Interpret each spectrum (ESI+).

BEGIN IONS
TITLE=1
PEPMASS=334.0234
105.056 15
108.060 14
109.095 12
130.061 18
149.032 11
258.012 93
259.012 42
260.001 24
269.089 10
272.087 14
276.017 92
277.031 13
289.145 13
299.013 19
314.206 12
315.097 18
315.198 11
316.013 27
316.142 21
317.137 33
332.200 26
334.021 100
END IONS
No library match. Candidate ion formulas, none certain: C11H14NO7P2+ (score 0.17, explains 57%). Losses from the precursor: H2O to 316.013. Eluted at 8.9 min.

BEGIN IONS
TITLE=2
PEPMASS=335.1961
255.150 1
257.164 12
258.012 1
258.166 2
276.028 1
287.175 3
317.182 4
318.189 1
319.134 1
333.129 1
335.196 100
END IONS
Ion formula probably C18H27N2O4+. Eluted at 8.9 min.
Candidates for C18H26N2O4 [M+H]+, with the chance of each: 0.10 Cc1cc2c3c(c1C)C(C)(C)CCN3C(=O)C(O)N2CC(O)CO; 0.90 none of these
Annotated peaks: 335.196 = precursor; 317.182 = C18H25N2O3+ loss of H2O; 287.175 = C17H23N2O2+ loss of CH4O2; 257.164 = C16H21N2O+ loss of C2H6O3; 255.150 = C16H19N2O+ loss of C2H8O3

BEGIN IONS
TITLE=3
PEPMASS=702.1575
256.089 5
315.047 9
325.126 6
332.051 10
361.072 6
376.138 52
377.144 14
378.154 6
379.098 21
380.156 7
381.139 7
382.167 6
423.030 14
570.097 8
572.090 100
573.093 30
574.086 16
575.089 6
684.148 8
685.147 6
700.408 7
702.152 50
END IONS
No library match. Candidate ion formulas, none certain: C32H33NO15P+ (score 0.77, explains 96%); C39H28NO12+ (score 0.21, explains 96%). Top candidate: [M+H]+ of C32H32NO15P. Assuming C32H33NO15P+: fragments: 684.148 C32H31NO14P+, 572.090 C26H23NO12P+, 325.126 C16H21O7+. Eluted at 9.1 min.

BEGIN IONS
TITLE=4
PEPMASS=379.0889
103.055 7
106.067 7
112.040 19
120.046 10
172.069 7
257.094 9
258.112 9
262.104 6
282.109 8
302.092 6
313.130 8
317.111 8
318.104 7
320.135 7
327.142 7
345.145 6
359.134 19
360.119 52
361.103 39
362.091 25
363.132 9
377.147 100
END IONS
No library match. Formula: undetermined. By mass alone: 172.069 C6H10N3O3+, 112.040 C5H6NO2+. Eluted at 9.1 min.

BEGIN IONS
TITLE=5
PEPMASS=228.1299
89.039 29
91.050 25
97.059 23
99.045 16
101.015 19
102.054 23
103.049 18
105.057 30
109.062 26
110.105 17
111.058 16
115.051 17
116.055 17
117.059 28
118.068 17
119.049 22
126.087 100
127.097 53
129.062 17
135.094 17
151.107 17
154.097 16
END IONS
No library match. Formula: undetermined. By mass alone: 102.054 C4H8NO2+. Eluted at 9.1 min.

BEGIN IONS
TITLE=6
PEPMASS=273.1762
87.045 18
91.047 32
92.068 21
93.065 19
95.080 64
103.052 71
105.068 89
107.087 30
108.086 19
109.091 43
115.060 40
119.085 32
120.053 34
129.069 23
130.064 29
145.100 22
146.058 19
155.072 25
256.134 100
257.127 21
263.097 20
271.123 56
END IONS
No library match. Formula: undetermined. By mass alone: 107.087 C8H11+. Eluted at 9.2 min.

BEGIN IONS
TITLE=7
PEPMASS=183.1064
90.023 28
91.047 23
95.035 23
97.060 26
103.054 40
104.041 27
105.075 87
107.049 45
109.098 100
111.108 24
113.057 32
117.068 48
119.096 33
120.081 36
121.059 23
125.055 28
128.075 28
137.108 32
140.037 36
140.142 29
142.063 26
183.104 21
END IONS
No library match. Formula: undetermined. Eluted at 9.2 min.

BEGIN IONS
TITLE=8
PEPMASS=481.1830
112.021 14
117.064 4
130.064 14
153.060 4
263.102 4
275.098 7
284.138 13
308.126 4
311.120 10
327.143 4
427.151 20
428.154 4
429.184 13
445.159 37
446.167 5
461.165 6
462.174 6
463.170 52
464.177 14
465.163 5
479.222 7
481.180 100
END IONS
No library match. Formula: undetermined. Losses from the precursor: H2O to 463.170, 2 H2O to 445.159, 3 H2O to 427.151. Eluted at 9.4 min.

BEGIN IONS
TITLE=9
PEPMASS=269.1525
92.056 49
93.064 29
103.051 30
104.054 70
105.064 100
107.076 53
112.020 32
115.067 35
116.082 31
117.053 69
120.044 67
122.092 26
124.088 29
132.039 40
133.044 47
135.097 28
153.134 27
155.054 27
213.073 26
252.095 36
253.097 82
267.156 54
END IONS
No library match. Formula: undetermined. By mass alone: 105.064 C3H9N2O2+. Eluted at 9.6 min.

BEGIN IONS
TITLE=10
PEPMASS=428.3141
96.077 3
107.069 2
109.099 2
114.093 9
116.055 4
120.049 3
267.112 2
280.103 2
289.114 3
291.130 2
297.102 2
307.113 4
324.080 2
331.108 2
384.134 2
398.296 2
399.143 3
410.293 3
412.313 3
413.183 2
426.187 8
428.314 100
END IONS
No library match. Formula: undetermined. By mass alone: 114.093 C6H12NO+, 107.069 C4H11O3+. Eluted at 9.7 min.

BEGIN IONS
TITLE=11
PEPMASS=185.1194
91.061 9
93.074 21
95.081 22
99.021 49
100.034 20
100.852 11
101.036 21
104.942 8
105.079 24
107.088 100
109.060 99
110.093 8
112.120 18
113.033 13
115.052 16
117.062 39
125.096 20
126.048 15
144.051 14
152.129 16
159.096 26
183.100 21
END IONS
Ion formula probably C10H17O3+. The call may need more than this one scan. Much of the strong signal is not assigned to this ion. Eluted at 9.7 min.

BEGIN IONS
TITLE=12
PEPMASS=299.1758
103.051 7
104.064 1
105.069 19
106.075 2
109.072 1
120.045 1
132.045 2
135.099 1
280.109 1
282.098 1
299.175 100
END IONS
Ion formula probably C18H23N2O2+. Eluted at 9.8 min.
Annotated peaks: 299.175 = precursor; 132.045 = C8H6NO+ loss of C10H17NO; 105.069 = C8H9+ loss of C10H14N2O2; 103.051 = C3H7N2O2+ loss of C15H16

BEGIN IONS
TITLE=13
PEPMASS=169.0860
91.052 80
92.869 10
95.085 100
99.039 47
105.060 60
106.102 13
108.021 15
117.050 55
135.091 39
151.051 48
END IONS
Likely formula C9H12O3 ([M+H]+, ion C9H13O3+). Much of the strong signal is not assigned to this ion. Eluted at 9.9 min.

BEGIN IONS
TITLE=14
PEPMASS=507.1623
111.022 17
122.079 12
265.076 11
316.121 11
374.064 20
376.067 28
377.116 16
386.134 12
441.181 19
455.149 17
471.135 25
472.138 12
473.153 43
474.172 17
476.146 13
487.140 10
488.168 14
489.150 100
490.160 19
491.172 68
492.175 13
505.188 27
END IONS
Ion formula probably C26H28NaO9+. Eluted at 9.9 min.

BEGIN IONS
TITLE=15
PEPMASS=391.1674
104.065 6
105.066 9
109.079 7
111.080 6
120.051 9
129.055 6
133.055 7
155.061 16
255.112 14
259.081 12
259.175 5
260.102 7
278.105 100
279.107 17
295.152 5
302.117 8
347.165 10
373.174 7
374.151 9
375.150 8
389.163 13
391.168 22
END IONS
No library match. Candidate ion formulas, none certain: C20H27N2O4S+ (score 0.09, explains 82%). Eluted at 9.9 min.

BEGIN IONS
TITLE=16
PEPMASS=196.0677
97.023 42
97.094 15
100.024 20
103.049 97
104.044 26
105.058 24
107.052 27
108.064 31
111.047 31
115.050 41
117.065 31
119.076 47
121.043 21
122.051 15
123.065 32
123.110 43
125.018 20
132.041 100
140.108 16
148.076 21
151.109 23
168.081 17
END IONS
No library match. Formula: undetermined. Eluted at 10.1 min.

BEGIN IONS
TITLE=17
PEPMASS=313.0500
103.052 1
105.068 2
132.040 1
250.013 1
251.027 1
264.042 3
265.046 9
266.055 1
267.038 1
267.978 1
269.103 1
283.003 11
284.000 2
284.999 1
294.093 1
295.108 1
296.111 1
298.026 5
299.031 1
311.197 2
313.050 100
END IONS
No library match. Candidate ion formulas, none certain: C12H13N2O6S+ (score 0.34, explains 64%). Losses from the precursor: CH4S to 265.046. Eluted at 10.2 min.

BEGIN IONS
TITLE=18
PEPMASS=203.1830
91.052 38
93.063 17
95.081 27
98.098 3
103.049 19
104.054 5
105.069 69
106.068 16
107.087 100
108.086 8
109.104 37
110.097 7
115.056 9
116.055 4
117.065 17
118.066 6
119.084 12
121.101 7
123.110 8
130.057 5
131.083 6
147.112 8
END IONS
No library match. Formula: undetermined. By mass alone: 107.087 C8H11+. Eluted at 10.2 min.

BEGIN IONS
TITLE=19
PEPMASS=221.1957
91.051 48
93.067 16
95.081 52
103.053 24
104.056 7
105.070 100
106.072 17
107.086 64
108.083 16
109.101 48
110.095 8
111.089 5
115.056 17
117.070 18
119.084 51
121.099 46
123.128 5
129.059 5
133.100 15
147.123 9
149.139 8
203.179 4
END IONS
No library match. Formula: undetermined. By mass alone: 149.139 C5H17N4O+, 147.123 C5H15N4O+. Eluted at 10.3 min.

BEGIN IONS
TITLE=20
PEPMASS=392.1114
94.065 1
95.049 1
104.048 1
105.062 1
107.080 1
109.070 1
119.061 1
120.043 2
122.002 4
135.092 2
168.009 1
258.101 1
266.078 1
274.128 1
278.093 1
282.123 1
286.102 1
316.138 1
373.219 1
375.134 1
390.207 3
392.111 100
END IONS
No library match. Formula: undetermined. By mass alone: 107.080 C3H11N2O2+, 94.065 C6H8N+. Eluted at 10.3 min.

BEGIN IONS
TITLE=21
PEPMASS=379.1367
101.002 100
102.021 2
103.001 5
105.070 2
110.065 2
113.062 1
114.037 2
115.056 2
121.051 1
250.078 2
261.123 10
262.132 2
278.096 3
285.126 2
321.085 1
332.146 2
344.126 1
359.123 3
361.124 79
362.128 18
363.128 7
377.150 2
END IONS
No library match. Formula: undetermined. Losses from the precursor: H2O to 361.124. By mass alone: 103.001 C3H3O4+. Eluted at 10.4 min.

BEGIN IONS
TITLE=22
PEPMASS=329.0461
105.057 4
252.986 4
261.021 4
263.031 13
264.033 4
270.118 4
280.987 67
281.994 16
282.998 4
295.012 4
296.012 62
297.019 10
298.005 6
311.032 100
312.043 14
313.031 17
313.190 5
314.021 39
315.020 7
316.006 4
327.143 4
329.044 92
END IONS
Ion formula probably C14H15Cl2N2O3+. Eluted at 10.4 min.
Annotated peaks: 329.044 = precursor; 311.032 = C14H13Cl2N2O2+ loss of H2O; 298.005 = C13H10Cl2NO3+ loss of CH5N; 297.019 = C13H11Cl2N2O2+ loss of CH4O; 280.987 = C12H7Cl2N2O2+ loss of C2H8O; 263.031 = C10H13Cl2N2O2+ loss of C4H2O

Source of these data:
Organism: Streptomyces
Instrument: micrOTOF-Q II
Method: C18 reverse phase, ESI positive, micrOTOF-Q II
Medium: A1 liquid medium
Insecticidal activity class: C
Extract: ethyl acetate
Material: bacterial culture extract
Setting: deep sea
Data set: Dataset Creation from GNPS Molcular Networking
Keywords: Marine, Bacteria
